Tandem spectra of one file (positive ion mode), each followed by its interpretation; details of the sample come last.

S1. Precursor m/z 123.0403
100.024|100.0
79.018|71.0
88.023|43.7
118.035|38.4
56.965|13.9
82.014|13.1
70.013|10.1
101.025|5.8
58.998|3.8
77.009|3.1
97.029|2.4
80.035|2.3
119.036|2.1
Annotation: Likely magnesium adduct ion: MgC4H7N2O+. This scan alone may not settle the call. Eluted at 0.2 min.

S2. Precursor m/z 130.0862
84.081|100.0 <C5H10N+ (CH2O2 lost)>
130.086|37.0 <C6H12NO2+ precursor>
112.112|20.1
84.045|15.3 <C4H6NO+ (C2H6O lost)>
102.022|3.7
85.084|3.3
107.001|3.0
113.116|2.9
72.081|2.3
58.066|2.2
Annotation: Tentatively Pipecolic acid, O=C(O)C1CCCCN1 (C6H11NO2, [M+H]+). Class: Carboxylic acids and derivatives. Eluted at 0.2 min.
Structure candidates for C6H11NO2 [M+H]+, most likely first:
  61% Pipecolic acid, O=C(O)C1CCCCN1
  39% other

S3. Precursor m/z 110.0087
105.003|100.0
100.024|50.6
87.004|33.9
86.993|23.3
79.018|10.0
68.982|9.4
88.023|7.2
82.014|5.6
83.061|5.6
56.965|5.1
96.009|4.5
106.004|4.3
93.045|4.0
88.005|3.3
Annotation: Likely magnesium adduct ion: MgC3H4NO2+. Eluted at 0.2 min.

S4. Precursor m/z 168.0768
95.060|100.0 <C5H7N2+ (C2H3NO2 lost)>
168.077|64.0 <C7H10N3O2+ precursor>
152.071|48.6
84.960|13.1
124.087|11.0 <C6H10N3+ (CO2 lost)>
128.019|8.7
134.060|7.7
105.963|4.7
102.970|3.5
151.048|3.2
146.030|3.0
107.060|2.6
122.065|2.6
96.064|2.4
Annotation: Likely Spinacine, O=C(O)C1Cc2[nH]cnc2CN1 (C7H9N3O2, [M+H]+). Class: Carboxylic acids and derivatives. Eluted at 0.2 min.
Structure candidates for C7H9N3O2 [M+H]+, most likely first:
  86% Spinacine, O=C(O)C1Cc2[nH]cnc2CN1
  14% other

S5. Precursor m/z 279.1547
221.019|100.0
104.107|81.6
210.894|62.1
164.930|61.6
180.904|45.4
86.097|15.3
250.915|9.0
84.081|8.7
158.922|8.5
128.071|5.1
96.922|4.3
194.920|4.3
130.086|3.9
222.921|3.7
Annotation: Best ion formula, uncertain: C11H23N2O6+. This scan alone may not settle the call. Much of the strong signal is not assigned to this ion. Eluted at 0.2 min.

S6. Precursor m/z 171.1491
100.076|100.0 <C5H10NO+ (C4H9N lost)>
171.149|55.7 <C9H19N2O+ precursor>
125.071|28.3
70.065|21.4 <C4H8N+>
110.071|17.1
153.075|12.4
113.021|11.5
152.032|11.2
84.081|10.2 <C5H10N+ (C4H9NO lost)>
130.050|8.3
130.017|6.7
84.045|5.9 <C4H6NO+ (C5H13N lost)>
124.088|5.6
154.020|5.5
Annotation: C9H19N2O+; most likely C9H18N2O as [M+H]+. No structure assigned. This scan alone may not settle the call. Eluted at 0.2 min.

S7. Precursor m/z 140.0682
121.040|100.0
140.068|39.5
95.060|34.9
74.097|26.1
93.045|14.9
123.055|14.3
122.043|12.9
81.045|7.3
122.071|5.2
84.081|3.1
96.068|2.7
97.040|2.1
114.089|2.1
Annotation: Small ions: 95.060 C5H7N2+, 93.045 C5H5N2+, 81.045 C4H5N2+. Formula: undetermined. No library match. Eluted at 0.2 min.

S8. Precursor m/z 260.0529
260.053|100.0 <C8H15KNO6+ precursor>
144.102|36.2
84.081|32.8 <C5H10N+>
100.076|21.8 <C5H10NO+>
171.149|12.8
198.974|11.9
130.086|11.5 <C6H12NO2+>
129.103|10.0
147.113|9.3
86.097|9.3 <C5H12N+>
167.979|7.1
114.066|6.8
70.065|6.6 <C4H8N+>
213.124|6.2
Annotation: Best ion formula, uncertain: C8H15KNO6+. Another ion of the same compound would help confirm this. Eluted at 0.3 min.

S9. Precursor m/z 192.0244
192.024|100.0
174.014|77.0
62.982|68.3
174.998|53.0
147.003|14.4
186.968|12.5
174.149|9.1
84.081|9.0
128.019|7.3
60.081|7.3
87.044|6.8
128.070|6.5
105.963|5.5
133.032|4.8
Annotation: Neutral losses: NH3 to 174.998, H2O to 174.014, CH3NO to 147.003, C5H7NO3 to 62.982. Formula: undetermined. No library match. Eluted at 0.3 min.

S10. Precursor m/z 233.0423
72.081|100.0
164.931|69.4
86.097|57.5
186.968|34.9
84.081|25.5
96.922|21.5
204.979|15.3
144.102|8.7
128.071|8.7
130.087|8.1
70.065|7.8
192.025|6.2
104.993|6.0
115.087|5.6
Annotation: Small ions: 128.071 C6H10NO2+, 84.081 C5H10N+, 72.081 C4H10N+, 70.065 C4H8N+. Often a marker: 84.081 (lysine or pipecolate immonium); isomers are possible. Formula: undetermined. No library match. Eluted at 0.3 min.

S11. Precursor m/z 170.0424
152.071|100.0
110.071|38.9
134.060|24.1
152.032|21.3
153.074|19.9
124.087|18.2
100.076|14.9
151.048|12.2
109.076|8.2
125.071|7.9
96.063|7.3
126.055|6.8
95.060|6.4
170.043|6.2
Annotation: The ion is C5H9NNaO4+. Much of the strong signal is not assigned to this ion. Eluted at 0.3 min.

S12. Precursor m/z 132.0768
90.055|100.0 <C3H8NO2+ (CH2N2 lost)>
132.077|57.9 <C4H10N3O2+ precursor>
86.097|29.3
70.065|5.5
87.055|3.1
69.070|2.7
114.091|2.6
116.071|2.5
114.066|2.3
Annotation: Likely Creatine, CN(CC(=O)O)C(=N)N (C4H9N3O2, [M+H]+). Eluted at 0.3 min.
Structure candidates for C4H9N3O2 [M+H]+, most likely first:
  89% Creatine, CN(CC(=O)O)C(=N)N
  11% other

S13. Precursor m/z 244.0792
244.079|100.0 <C8H15NNaO6+ precursor>
112.051|17.6
226.069|17.0 <C8H13NNaO5+ (H2O lost)>
70.065|2.9 <C4H8N+>
143.032|2.4 <C4H8NaO4+>
104.107|2.1 <C5H14NO+>
124.037|2.0 <C4H7NNaO2+>
148.037|1.5
203.052|1.3 <C6H12NaO6+ (C2H3N lost)>
84.081|1.2 <C5H10N+>
100.076|1.0 <C5H10NO+>
227.072|0.7
72.081|0.7
114.066|0.6
Annotation: The ion is C8H15NNaO6+. Class: Organooxygen compounds. Eluted at 0.3 min.

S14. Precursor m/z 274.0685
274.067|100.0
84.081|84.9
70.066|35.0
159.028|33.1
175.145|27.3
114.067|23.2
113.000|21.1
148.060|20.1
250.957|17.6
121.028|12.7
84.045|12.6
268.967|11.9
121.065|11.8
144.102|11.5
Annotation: Small ions: 121.065 C8H9O+, 84.081 C5H10N+, 84.045 C4H6NO+, 70.066 C4H8N+. Often a marker: 84.081 (lysine or pipecolate immonium), 70.066 (proline immonium); isomers are possible. Formula: undetermined. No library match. Eluted at 0.3 min.

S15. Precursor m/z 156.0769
110.071|100.0 <C5H8N3+ histidine immonium>
156.077|16.3 <C6H10N3O2+ precursor>
95.060|14.5 <C5H7N2+ (CH3NO2 lost)>
137.071|13.4
124.938|11.9
83.061|4.0 <C4H7N2+ (C2H3NO2 lost)>
138.055|2.8
111.075|2.7
93.045|2.5
138.075|2.2
Annotation: Likely histidine, NC(Cc1c[nH]cn1)C(=O)O (C6H9N3O2, [M+H]+). Class: Carboxylic acids and derivatives. Eluted at 0.3 min.
Structure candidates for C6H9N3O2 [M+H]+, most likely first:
  83% histidine, NC(Cc1c[nH]cn1)C(=O)O
  17% other

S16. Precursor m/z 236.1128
126.055|100.0 <C6H8NO2+>
138.055|77.1 <C7H8NO2+ (C2H10O4 lost)>
144.066|55.0 <C6H10NO3+ (C3H8O3 lost)>
84.045|38.1 <C4H6NO+>
186.076|28.6 <C8H12NO4+ (CH6O2 lost)>
204.087|20.1 <C8H14NO5+ (CH4O lost)>
168.066|17.3 <C8H10NO3+ (CH8O3 lost)>
60.045|15.4 <C2H6NO+>
98.060|13.7 <C5H8NO+>
96.044|12.6 <C5H6NO+>
97.029|6.0 <C5H5O2+>
127.039|4.4 <C6H7O3+>
108.044|3.8
109.028|3.4
Annotation: [M+H]+ of C9H17NO6; probably Methyl 2-acetamido-2-deoxy-glucopyranoside, COC1OC(CO)C(O)C(O)C1NC(C)=O or a near isomer. Class: Organooxygen compounds. Eluted at 0.3 min.
Structure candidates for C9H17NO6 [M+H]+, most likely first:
  30% Methyl 2-acetamido-2-deoxy-glucopyranoside, COC1OC(CO)C(O)C(O)C1NC(C)=O
  4% COC1OC(CO)C(O)C(NC(C)=O)C1O
  3% COC1OC(C(O)CO)C(O)C1NC(C)=O
  63% other

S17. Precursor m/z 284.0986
148.061|100.0 <C5H10NO4+>
152.057|49.4 <C5H6N5O+>
137.046|42.4 <C5H5N4O+>
130.050|38.3 <C5H8NO3+>
84.045|25.9 <C4H6NO+>
102.055|20.4 <C4H8NO2+>
88.039|6.5 <C3H6NO2+>
84.081|6.4 <C5H10N+>
136.076|5.6 <C8H10NO+>
162.022|4.8
70.065|4.5 <C4H8N+>
239.151|3.0
149.064|2.9
136.063|2.9
Annotation: C10H14N5O5+; most likely C10H13N5O5 as [M+H]+. No structure assigned. This scan alone may not settle the call. Eluted at 0.3 min.
Structure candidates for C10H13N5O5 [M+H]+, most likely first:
  10% Crotonoside, Nc1nc(O)nc2c1ncn2C1OC(CO)C(O)C1O
  4% Guanosine, Nc1nc2c(ncn2C2OC(CO)C(O)C2O)c(=O)[nH]1
  4% 7-beta-Ribofuranosylguanine, Nc1nc2ncn(C3OC(CO)C(O)C3O)c2c(=O)[nH]1
  82% other

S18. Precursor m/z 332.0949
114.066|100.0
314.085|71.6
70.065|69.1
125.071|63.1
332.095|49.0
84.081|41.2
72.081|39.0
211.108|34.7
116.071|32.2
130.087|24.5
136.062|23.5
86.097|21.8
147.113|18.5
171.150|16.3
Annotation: The ion is C11H19NNaO9+. This scan alone may not settle the call. Eluted at 0.3 min.

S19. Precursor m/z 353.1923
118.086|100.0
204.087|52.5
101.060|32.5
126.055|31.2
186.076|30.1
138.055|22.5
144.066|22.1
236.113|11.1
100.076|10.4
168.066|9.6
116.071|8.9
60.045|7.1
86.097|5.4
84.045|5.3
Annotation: Small ions: 144.066 C6H10NO3+, 138.055 C7H8NO2+, 126.055 C6H8NO2+, 118.086 C5H12NO2+, 116.071 C5H10NO2+, 101.060 C5H9O2+, 100.076 C5H10NO+, 86.097 C5H12N+, 84.045 C4H6NO+, 60.045 C2H6NO+. Tentative formulas, best first: C14H29N2O8+ (97% of fragment height); C15H33N2O3S2+ (90% of fragment height). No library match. Eluted at 0.3 min.

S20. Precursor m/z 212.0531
212.054|100.0 <C7H11NNaO5+ precursor>
194.081|91.8
87.044|82.7 <C4H7O2+>
126.055|82.2 <C6H8NO2+ (CH3NaO3 lost)>
184.096|39.2
108.044|36.1 <C6H6NO+>
120.081|33.5
85.029|32.8 <C4H5O2+>
166.098|32.0
91.039|29.1 <C3H7O3+>
84.081|28.5 <C5H10N+>
193.930|27.1
145.050|24.7 <C6H9O4+ (CH2NNaO lost)>
188.925|19.1
Annotation: The ion is C7H11NNaO5+. Class: Carboxylic acids and derivatives. Another ion of the same compound would help confirm this. Eluted at 0.3 min.

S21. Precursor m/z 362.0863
152.057|100.0 <C5H6N5O+>
136.062|33.6 <C5H6N5+>
81.034|21.3 <C5H5O+>
97.028|3.0
153.061|2.1
Annotation: C11H17N5O7P+; most likely C11H16N5O7P as [M+H]+. No structure assigned. Eluted at 0.3 min.
Structure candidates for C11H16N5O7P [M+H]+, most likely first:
  17% COP(=O)(O)OCC1OC(n2cnc3c(=O)[nH]c(N)nc32)CC1O
  6% COC1CC(n2cnc3c(=O)[nH]c(N)nc32)OC1COP(=O)(O)O
  77% other

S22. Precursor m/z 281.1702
204.087|100.0 <C8H14NO5+ (C3H11NO lost)>
126.055|68.8 <C6H8NO2+>
186.076|61.1 <C8H12NO4+ (C3H13NO2 lost)>
144.066|42.2 <C6H10NO3+>
151.062|41.2
138.055|39.9 <C7H8NO2+>
236.113|27.3 <C9H18NO6+ (C2H7N lost)>
168.066|16.0 <C8H10NO3+>
60.045|13.6 <C2H6NO+>
84.045|13.3 <C4H6NO+>
96.044|8.8 <C5H6NO+>
98.060|7.3 <C5H8NO+>
86.097|6.6 <C5H12N+>
84.081|6.5 <C5H10N+>
Annotation: Best ion formula, uncertain: C11H25N2O6+. Eluted at 0.4 min.
Structure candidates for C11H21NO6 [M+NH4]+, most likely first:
  23% CC(=O)NC1C(OC(C)C)OC(CO)C(O)C1O
  9% CCCOC1OC(CO)C(O)C(O)C1NC(C)=O
  68% other

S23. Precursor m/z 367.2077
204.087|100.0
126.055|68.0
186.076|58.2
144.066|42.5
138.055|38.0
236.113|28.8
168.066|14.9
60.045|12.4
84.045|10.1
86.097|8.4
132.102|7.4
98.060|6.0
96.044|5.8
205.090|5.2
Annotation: Small ions: 144.066 C6H10NO3+, 138.055 C7H8NO2+, 132.102 C6H14NO2+, 126.055 C6H8NO2+, 98.060 C5H8NO+, 96.044 C5H6NO+, 86.097 C5H12N+, 84.045 C4H6NO+, 60.045 C2H6NO+. Tentative formulas, best first: C15H31N2O8+ (93% of fragment height). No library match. Eluted at 0.4 min.

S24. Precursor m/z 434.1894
434.189|100.0 <C17H32N5O4S2+ precursor>
169.097|38.5 <C8H13N2O2+>
201.069|23.2
72.081|18.5 <C4H10N+>
127.087|16.9 <C6H11N2O+>
323.157|11.8 <C12H27N4O2S2+>
416.179|7.6 <C17H30N5O3S2+ (H2O lost)>
70.065|7.2 <C4H8N+>
306.130|5.4 <C12H24N3O2S2+>
112.112|4.7 <C7H14N+>
392.179|4.4 <C15H30N5O3S2+ (C2H2O lost)>
112.039|4.3 <C5H6NO2+>
183.113|4.3 <C9H15N2O2+>
272.143|4.2 <C12H22N3O2S+>
Annotation: C17H32N5O4S2+; most likely C17H31N5O4S2 as [M+H]+. No structure assigned. Class: Carboxylic acids and derivatives. Eluted at 0.4 min.

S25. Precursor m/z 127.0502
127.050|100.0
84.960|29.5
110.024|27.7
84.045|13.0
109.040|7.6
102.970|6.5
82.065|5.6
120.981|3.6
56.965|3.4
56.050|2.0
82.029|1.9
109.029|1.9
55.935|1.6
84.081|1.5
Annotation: Likely Thymine, Cc1cnc(O)nc1O (C5H6N2O2, [M+H]+). Eluted at 0.4 min.

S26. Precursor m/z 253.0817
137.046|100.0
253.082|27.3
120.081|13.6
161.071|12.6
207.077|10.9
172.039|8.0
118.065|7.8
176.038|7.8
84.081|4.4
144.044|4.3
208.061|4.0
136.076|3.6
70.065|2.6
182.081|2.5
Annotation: Best ion formula, uncertain: C11H13N2O5+. Eluted at 0.4 min.

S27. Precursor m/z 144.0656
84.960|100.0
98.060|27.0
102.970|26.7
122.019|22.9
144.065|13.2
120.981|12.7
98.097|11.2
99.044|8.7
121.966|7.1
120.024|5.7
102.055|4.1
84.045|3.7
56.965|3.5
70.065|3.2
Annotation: The ion is C6H10NO3+. This scan alone may not settle the call. Much of the strong signal is not assigned to this ion. Eluted at 0.4 min.

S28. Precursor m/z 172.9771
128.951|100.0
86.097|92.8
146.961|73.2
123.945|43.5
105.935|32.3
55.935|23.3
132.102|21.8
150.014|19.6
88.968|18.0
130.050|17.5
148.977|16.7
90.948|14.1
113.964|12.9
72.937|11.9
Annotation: Likely inorganic or metal-containing ion. Eluted at 0.4 min.

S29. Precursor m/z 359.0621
81.034|100.0 <C5H5O+>
215.008|46.7
86.097|30.2 <C5H12N+>
150.078|29.9
72.081|29.4 <C4H10N+>
359.061|26.0 <C11H17N2NaO8P+ precursor>
147.076|25.8 <C5H11N2O3+>
70.065|22.8 <C4H8N+>
84.081|22.8 <C5H10N+>
233.018|14.9
130.050|12.2 <C5H8NO3+>
185.165|11.4
84.045|11.3 <C4H6NO+>
129.102|10.9 <C6H13N2O+>
Annotation: Tentatively COP(=O)(O)OCC1OC(n2cc(C)c(=O)[nH]c2=O)CC1O or a related isomer (C11H17N2O8P, [M+Na]+). Eluted at 0.4 min.
Structure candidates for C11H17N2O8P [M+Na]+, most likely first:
  21% COP(=O)(O)OCC1OC(n2cc(C)c(=O)[nH]c2=O)CC1O
  8% Cc1cn(C2CC(O)C(COCP(=O)(O)O)O2)c(=O)[nH]c1=O
  4% Cc1cn(C2CC(O)C(C)(OCP(=O)(O)O)O2)c(=O)[nH]c1=O
  67% other
